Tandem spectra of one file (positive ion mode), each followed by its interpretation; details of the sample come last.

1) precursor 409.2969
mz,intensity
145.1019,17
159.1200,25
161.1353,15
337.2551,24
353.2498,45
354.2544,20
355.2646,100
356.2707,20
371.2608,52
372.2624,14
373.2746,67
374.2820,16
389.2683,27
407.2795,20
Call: [M+H]+ of C24H40O5; probably Muricholic acid, CC(CCC(=O)O)C1CCC2C3C(O)C(O)C4CC(O)CCC4(C)C3CCC12C or a near isomer. RT 5.5 min.
Chance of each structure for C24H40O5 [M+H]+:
  Muricholic acid, CC(CCC(=O)O)C1CCC2C3C(O)C(O)C4CC(O)CCC4(C)C3CCC12C (18%)
  3alpha,11beta,12beta-Trihydroxy-5beta-cholan-24-oic Acid, CC(CCC(=O)O)C1CCC2C3CCC4CC(O)CCC4(C)C3C(O)C(O)C12C (4%)
  3beta,5alpha,6beta-Trihydroxycholan-24-oic Acid, CC(CCC(=O)O)C1CCC2C3CC(O)C4(O)CC(O)CCC4(C)C3CCC12C (3%)
  not listed (75%)
Peaks:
  145.1019 C11H13+
  159.1200 C12H15+
  161.1353 C12H17+
  337.2551 C24H33O+ (H8O4 lost)
  355.2646 C24H35O2+ (3 H2O lost)
  373.2746 C24H37O3+ (2 H2O lost)

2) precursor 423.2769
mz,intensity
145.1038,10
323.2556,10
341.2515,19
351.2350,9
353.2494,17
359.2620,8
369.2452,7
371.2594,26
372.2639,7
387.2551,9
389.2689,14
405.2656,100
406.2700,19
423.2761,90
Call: Ion formula C24H39O6+; adduct and structure open. A better scan would help confirm this. RT 5.5 min.
Peaks:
  145.1038 C11H13+
  341.2515 C23H33O2+ (CH6O4 lost)
  351.2350 C24H31O2+ (H8O4 lost)
  359.2620 C23H35O3+ (CH2O2 + H2O lost)
  369.2452 C24H33O3+ (3 H2O lost)
  387.2551 C24H35O4+ (2 H2O lost)
  405.2656 C24H37O5+ (H2O lost)
  423.2761 precursor

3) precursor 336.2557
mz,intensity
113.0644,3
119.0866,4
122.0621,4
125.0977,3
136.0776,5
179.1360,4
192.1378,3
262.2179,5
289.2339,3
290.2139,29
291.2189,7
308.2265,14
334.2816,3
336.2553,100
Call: Likely formula C20H33NO3 ([M+H]+, ion C20H34NO3+). RT 5.5 min.
Chance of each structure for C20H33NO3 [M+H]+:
  ethyl 4-(11-hydroxyundecylamino)benzoate, CCOC(=O)c1ccc(NCCCCCCCCCCCO)cc1 (18%)
  not listed (82%)
Peaks:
  119.0866 C9H11+
  122.0621 C7H8NO+
  125.0977 C8H13O+
  136.0776 C8H10NO+
  192.1378 C12H18NO+
  262.2179 C17H28NO+ (C3H6O2 lost)
  290.2139 C18H28NO2+ (C2H6O lost)
  308.2265 C18H30NO3+ (C2H4 lost)
  336.2553 precursor

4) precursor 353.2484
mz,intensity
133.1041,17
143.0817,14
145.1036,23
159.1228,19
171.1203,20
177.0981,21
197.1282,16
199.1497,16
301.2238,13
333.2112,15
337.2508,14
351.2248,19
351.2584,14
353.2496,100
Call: Ion formula probably C24H33O2+. A better scan would help confirm this. RT 5.5 min.

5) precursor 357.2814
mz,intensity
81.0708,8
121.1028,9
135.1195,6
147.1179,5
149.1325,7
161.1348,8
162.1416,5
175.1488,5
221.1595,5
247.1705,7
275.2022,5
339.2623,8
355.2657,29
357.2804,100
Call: Ion formula C24H37O2+; adduct and structure open. RT 5.5 min.
Peaks:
  81.0708 C6H9+
  121.1028 C9H13+
  135.1195 C10H15+
  147.1179 C11H15+
  149.1325 C11H17+
  161.1348 C12H17+
  175.1488 C13H19+
  247.1705 C16H23O2+
  275.2022 C18H27O2+ (C6H10 lost)
  357.2804 precursor

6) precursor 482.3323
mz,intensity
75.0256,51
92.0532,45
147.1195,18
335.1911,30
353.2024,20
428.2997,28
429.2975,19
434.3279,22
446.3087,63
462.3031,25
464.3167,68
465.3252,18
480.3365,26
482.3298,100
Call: Likely formula C27H47NO4S ([M+H]+, ion C27H48NO4S+). RT 5.5 min.
Chance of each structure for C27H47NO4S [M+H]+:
  CSCCNC(=O)CCC(C)C1CCC2C3C(O)C(O)C4CC(O)CCC4(C)C3CCC12C (25%)
  CSCCNC(=O)CCC(C)C1CCC2C3C(O)CC4CC(O)CCC4(C)C3CC(O)C12C (11%)
  CSCCNC1CCC2(C)C(C1)CC(O)C1C2CC(O)C2(C)C(C(C)CCC(=O)O)CCC12 (7%)
  not listed (57%)
Peaks:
  75.0256 C3H7S+
  92.0532 C3H10NS+
  428.2997 C27H42NOS+ (3 H2O lost)
  434.3279 C26H44NO4+ (CH4S lost)
  446.3087 C27H44NO2S+ (2 H2O lost)
  482.3298 precursor

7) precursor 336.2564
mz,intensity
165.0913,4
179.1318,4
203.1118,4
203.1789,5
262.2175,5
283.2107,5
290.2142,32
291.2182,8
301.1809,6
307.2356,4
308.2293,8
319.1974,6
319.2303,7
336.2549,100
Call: Ion formula probably C20H34NO3+. RT 5.5 min.

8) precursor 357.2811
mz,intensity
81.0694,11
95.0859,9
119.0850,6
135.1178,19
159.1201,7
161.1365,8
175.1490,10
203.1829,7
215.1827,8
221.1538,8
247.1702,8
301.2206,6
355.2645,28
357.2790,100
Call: Ion formula probably C24H37O2+. RT 5.5 min.
Peaks:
  81.0694 C6H9+
  95.0859 C7H11+
  119.0850 C9H11+
  135.1178 C10H15+
  175.1490 C13H19+
  203.1829 C15H23+
  215.1827 C16H23+
  221.1538 C14H21O2+
  247.1702 C16H23O2+
  301.2206 C20H29O2+ (C4H8 lost)
  357.2790 precursor

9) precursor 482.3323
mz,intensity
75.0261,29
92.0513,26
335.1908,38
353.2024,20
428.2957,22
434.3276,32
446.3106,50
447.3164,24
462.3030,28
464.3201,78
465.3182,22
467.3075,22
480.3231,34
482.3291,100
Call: Tentatively CSCCNC(=O)CCC(C)C1CCC2C3C(O)CC4CC(O)CCC4(C)C3CC(O)C12C or a related isomer (C27H47NO4S, [M+H]+). A better scan would help confirm this. RT 5.5 min.
Chance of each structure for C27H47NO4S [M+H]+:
  CSCCNC(=O)CCC(C)C1CCC2C3C(O)CC4CC(O)CCC4(C)C3CC(O)C12C (37%)
  CSCCNC(=O)CCC(C)C1CCC2C3C(O)C(O)C4CC(O)CCC4(C)C3CCC12C (11%)
  not listed (52%)
Peaks:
  75.0261 C3H7S+
  92.0513 C6H6N+
  434.3276 C26H44NO4+ (CH4S lost)
  446.3106 C27H44NO2S+ (2 H2O lost)
  464.3201 C27H46NO3S+ (H2O lost)
  482.3291 precursor

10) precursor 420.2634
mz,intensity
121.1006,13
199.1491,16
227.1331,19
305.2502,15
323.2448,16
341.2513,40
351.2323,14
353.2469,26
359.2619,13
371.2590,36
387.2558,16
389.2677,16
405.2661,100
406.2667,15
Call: Unassigned. RT 5.6 min.

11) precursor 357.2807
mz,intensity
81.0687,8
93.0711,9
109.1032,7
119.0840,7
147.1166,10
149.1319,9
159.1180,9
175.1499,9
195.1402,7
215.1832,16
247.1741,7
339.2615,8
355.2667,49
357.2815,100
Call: Ion formula probably C24H37O2+. RT 5.6 min.

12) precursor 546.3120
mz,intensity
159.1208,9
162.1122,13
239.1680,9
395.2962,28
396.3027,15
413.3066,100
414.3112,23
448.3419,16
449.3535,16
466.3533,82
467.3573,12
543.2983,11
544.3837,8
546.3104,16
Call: Ion formula probably C27H48NO8S+. RT 5.6 min.
Peaks:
  159.1208 C9H19S+
  162.1122 C7H16NO3+
  239.1680 C14H23O3+
  395.2962 C24H43O2S+
  396.3027 C19H42NO7+
  448.3419 C27H46NO4+ (H2O4S lost)
  466.3533 C27H48NO5+ (SO3 lost)
  546.3104 precursor

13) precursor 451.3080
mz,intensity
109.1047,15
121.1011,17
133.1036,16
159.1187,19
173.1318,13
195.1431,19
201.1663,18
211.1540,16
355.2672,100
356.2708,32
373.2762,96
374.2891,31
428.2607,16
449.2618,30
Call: Ion formula probably C26H43O6+. RT 5.6 min.
Peaks:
  121.1011 C9H13+
  133.1036 C10H13+
  159.1187 C12H15+
  173.1318 C13H17+
  201.1663 C15H21+
  355.2672 C24H35O2+ (C2H8O4 lost)
  373.2762 C24H37O3+ (C2H6O3 lost)

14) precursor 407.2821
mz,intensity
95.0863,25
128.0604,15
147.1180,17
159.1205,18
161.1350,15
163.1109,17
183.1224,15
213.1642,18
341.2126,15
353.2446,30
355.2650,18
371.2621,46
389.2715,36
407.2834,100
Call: Ion formula C24H39O5+; adduct and structure open. RT 5.7 min.

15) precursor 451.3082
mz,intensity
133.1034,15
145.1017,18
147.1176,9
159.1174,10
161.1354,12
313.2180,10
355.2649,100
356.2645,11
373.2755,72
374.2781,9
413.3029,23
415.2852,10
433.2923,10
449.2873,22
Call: Ion formula probably C26H43O6+. RT 5.8 min.
Peaks:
  133.1034 C10H13+
  145.1017 C11H13+
  147.1176 C11H15+
  159.1174 C12H15+
  161.1354 C12H17+
  355.2649 C24H35O2+ (C2H8O4 lost)
  373.2755 C24H37O3+ (C2H6O3 lost)
  415.2852 C26H39O4+ (2 H2O lost)

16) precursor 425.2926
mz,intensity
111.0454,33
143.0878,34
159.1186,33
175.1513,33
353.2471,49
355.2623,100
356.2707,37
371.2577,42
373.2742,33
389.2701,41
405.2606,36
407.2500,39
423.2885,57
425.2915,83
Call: Ion formula C24H41O6+; adduct and structure open. A better scan would help confirm this. RT 5.9 min.

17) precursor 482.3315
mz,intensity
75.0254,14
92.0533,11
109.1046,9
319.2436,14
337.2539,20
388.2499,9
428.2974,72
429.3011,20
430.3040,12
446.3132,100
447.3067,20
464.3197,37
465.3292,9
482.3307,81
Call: Tentatively CSCCNC(=O)CCC(C)C1CCC2C3C(O)CC4CC(O)CCC4(C)C3CC(O)C12C or a related isomer (C27H47NO4S, [M+H]+). Class: Steroids and steroid derivatives. RT 5.9 min.
Chance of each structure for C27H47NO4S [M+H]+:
  CSCCNC(=O)CCC(C)C1CCC2C3C(O)CC4CC(O)CCC4(C)C3CC(O)C12C (41%)
  CSCCNC(=O)CCC(C)C1CCC2C3C(O)C(O)C4CC(O)CCC4(C)C3CCC12C (12%)
  not listed (47%)
Peaks:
  92.0533 C3H10NS+
  319.2436 C24H31+
  337.2539 C24H33O+
  446.3132 C27H44NO2S+ (2 H2O lost)
  464.3197 C27H46NO3S+ (H2O lost)
  482.3307 precursor

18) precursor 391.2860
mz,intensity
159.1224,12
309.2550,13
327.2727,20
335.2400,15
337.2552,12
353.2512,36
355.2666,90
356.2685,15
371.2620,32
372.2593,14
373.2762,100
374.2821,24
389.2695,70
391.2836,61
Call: Ion formula C24H39O4+; adduct and structure open. RT 5.9 min.

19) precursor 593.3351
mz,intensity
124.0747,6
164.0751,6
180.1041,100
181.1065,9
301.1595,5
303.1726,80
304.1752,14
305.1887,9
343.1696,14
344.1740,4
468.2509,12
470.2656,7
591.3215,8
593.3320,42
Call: Tentatively Urobilinogen, CCC1=C(C)C(Cc2[nH]c(Cc3[nH]c(CC4NC(=O)C(C)=C4CC)c(C)c3CCC(=O)O)c(CCC(=O)O)c2C)NC1=O (C33H44N4O6, [M+H]+). RT 6.0 min.
Chance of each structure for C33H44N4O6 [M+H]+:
  Urobilinogen, CCC1=C(C)C(Cc2[nH]c(Cc3[nH]c(CC4NC(=O)C(C)=C4CC)c(C)c3CCC(=O)O)c(CCC(=O)O)c2C)NC1=O (62%)
  CCC1=C(C)C(Cc2[nH]c(Cc3[nH]c(CC4NC(=O)C(CC)=C4C)c(C)c3CCC(=O)O)c(CCC(=O)O)c2C)NC1=O (6%)
  not listed (32%)
Peaks:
  180.1041 C10H14NO2+
  303.1726 C17H23N2O3+
  305.1887 C17H25N2O3+
  468.2509 C26H34N3O5+
  470.2656 C26H36N3O5+
  593.3320 precursor

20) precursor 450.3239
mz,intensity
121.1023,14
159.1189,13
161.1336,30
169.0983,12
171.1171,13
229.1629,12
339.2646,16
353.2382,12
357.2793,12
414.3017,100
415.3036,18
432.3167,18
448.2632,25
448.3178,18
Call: Likely formula C26H43NO5 ([M+H]+, ion C26H44NO5+). RT 6.0 min.
Chance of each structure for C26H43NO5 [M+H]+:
  glycodeoxycholic acid, CC(CCC(=O)NCC(=O)O)C1CCC2C3CCC4CC(O)CCC4(C)C3CC(O)C12C (30%)
  Glycohyodeoxycholic acid, CC(CCC(=O)NCC(=O)O)C1CCC2C3CC(O)C4CC(O)CCC4(C)C3CCC12C (7%)
  CC(CCC(=O)NCC(=O)O)C1CCC2C3C(O)CC4C(O)CCCC4(C)C3CCC12C (4%)
  not listed (59%)
Peaks:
  121.1023 C9H13+
  159.1189 C12H15+
  161.1336 C12H17+
  171.1171 C13H15+
  229.1629 C16H21O+
  357.2793 C24H37O2+ (C2H7NO3 lost)
  414.3017 C26H40NO3+ (2 H2O lost)
  432.3167 C26H42NO4+ (H2O lost)

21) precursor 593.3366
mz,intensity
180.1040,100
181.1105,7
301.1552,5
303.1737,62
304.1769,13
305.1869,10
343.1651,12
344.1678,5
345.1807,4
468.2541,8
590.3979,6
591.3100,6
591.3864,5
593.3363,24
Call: Tentatively Urobilinogen, CCC1=C(C)C(Cc2[nH]c(Cc3[nH]c(CC4NC(=O)C(C)=C4CC)c(C)c3CCC(=O)O)c(CCC(=O)O)c2C)NC1=O (C33H44N4O6, [M+H]+). Class: Tetrapyrroles and derivatives. RT 6.0 min.
Chance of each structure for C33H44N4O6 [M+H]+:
  Urobilinogen, CCC1=C(C)C(Cc2[nH]c(Cc3[nH]c(CC4NC(=O)C(C)=C4CC)c(C)c3CCC(=O)O)c(CCC(=O)O)c2C)NC1=O (62%)
  CCC1=C(C)C(Cc2[nH]c(Cc3[nH]c(CC4NC(=O)C(CC)=C4C)c(C)c3CCC(=O)O)c(CCC(=O)O)c2C)NC1=O (6%)
  not listed (32%)
Peaks:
  180.1040 C10H14NO2+
  593.3363 precursor

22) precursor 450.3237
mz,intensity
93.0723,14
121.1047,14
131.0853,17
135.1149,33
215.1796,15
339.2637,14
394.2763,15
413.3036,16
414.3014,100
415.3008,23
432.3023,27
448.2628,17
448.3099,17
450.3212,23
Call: Ion formula probably C26H44NO5+. RT 6.0 min.

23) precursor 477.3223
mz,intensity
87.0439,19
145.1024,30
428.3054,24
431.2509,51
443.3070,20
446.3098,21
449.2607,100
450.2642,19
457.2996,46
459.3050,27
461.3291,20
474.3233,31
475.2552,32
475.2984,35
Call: Ion formula probably C28H45O6+. Another ion of the same compound would help confirm this. Some main peaks are unassigned, so the spectrum may be mixed. RT 6.0 min.

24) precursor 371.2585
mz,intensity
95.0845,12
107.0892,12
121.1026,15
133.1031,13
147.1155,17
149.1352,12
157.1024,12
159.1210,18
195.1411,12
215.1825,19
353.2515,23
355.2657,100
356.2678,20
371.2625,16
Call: Ion formula probably C24H35O3+. A better scan would help confirm this. RT 6.0 min.

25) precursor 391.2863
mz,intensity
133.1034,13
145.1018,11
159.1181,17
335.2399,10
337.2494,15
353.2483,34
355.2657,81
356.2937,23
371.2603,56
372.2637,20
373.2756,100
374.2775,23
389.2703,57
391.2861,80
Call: Ion formula C24H39O4+; adduct and structure open. RT 6.0 min.

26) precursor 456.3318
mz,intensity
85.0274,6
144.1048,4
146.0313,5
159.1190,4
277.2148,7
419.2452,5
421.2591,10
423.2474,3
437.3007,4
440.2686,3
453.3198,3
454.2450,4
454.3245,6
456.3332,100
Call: Ion formula probably C25H46NO6+. A better scan would help confirm this. RT 6.0 min.

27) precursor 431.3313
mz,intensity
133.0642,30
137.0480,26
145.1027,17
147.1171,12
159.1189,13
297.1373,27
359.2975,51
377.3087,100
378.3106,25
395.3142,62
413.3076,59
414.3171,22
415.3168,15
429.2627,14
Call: Neutral losses: 2 H2O to 395.3142. RT 6.1 min.

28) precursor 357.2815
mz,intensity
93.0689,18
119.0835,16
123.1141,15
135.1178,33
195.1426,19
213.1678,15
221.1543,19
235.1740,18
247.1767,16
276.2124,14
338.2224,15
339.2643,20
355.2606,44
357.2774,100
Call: Ion formula probably C24H37O2+. RT 6.1 min.

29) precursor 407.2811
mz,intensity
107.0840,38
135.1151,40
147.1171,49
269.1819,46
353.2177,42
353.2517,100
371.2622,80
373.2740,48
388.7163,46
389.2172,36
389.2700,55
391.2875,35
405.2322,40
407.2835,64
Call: Ion formula C24H39O5+; adduct and structure open. RT 6.1 min.

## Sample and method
Organism or sample type: Mus musculus
MS platform: maXis
Study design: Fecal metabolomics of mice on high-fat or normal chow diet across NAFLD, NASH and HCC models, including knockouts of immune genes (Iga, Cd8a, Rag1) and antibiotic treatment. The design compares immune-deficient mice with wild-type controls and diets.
This injection: time: 11 months; genotype: Cd8a knockout; antibiotics: none; method: reverse phase C18, ESI positive, maXis Impact HD; strain: C57Bl/6; health: NASH, HCC, CD8KO; material: feces; extract: ethanol-water (9:1); treatment: high-fat diet
Dataset: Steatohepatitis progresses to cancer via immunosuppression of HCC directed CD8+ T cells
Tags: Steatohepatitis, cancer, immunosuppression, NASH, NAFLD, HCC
